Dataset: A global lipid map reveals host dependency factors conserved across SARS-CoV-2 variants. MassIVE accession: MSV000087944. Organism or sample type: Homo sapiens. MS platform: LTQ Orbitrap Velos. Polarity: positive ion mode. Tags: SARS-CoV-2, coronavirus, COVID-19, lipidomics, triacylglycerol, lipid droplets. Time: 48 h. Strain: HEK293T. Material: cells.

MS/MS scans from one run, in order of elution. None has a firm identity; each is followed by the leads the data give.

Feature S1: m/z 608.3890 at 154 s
major (25-100%): m/z 133.087 [C6H13O3+ (*CCOCCOCCO)], 177.113 [C8H17O4+ (*CCOCCOCCOCCO)]
moderate (5-25%): m/z 105.024, 113.147, 115.057, 121.865, 125.927, 139.118, 159.084, 176.892, 182.175, 256.136, 301.878, 302.907, 335.832, 360.839, 386.224, 557.451
ID: [M+NH4]+ of C26H54O14, probably HO-PEG13-OH, OCCOCCOCCOCCOCCOCCOCCOCCOCCOCCOCCOCCOCCO. Estimated probability 0.78.
Ranked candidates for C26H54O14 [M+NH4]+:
  HO-PEG13-OH, OCCOCCOCCOCCOCCOCCOCCOCCOCCOCCOCCOCCOCCO 0.78
  something else 0.22

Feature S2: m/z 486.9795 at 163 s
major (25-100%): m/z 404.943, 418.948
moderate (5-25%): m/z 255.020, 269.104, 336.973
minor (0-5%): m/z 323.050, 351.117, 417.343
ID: Reads as salt cluster ion (C10H12O10F3Na6+). A better scan would help confirm this. Estimated probability 0.76.

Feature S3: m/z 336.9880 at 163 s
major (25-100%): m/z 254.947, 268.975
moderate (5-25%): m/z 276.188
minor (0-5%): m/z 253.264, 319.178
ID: Likely inorganic or metal-containing ion. A better scan would help confirm this. Estimated probability 0.78.

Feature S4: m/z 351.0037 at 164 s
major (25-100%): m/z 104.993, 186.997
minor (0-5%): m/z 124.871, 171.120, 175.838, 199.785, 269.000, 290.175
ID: Reads as salt cluster ion (C8H12O8Na5+). Estimated probability 0.97.

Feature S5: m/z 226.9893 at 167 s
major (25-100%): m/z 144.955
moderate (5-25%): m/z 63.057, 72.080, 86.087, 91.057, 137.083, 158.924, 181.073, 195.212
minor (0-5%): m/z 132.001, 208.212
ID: Likely inorganic or metal-containing ion. A better scan would help confirm this. Estimated probability 0.78.

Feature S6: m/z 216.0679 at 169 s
major (25-100%): m/z 216.068 [precursor]
moderate (5-25%): m/z 112.113 [C7H14N+ (loss of HNaO3S)], 157.027
minor (0-5%): m/z 119.119, 128.014 [C3H7NNaOS+ (loss of C4H8O2)], 128.852, 134.041, 181.065, 195.808
ID: Ion C7H15NNaO3S+, likely [M+Na]+ of C7H15NO3S; structure open. A better scan would help confirm this. Estimated probability 0.71.

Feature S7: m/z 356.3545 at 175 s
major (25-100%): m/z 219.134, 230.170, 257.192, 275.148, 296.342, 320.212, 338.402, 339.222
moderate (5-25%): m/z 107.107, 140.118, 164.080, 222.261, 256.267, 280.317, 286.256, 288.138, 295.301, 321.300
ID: Tentative composition C22H46NO2+. Some main peaks are unassigned, so the spectrum may be mixed.

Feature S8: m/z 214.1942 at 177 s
major (25-100%): m/z 115.087 [C5H11N2O+ (loss of C6H13N)], 197.166 [C11H21N2O+ (loss of NH3)], 214.193 [precursor]
moderate (5-25%): m/z 100.113 [C6H14N+ (loss of C5H10N2O)]
minor (0-5%): m/z 100.020, 183.151 [C10H19N2O+ (loss of CH5N)]
ID: Ion C11H24N3O+, likely [M+H]+ of C11H23N3O; structure open. Estimated probability 0.86.
Ranked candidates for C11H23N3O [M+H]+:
  NC(=O)NCCCCNC1CCCCC1 (in silico) 0.07
  N'-hydroxy-4-(4-methylpiperidin-1-yl)pentanimidamide, CC1CCN(C(C)CCC(N)=NO)CC1 0.04
  something else 0.89
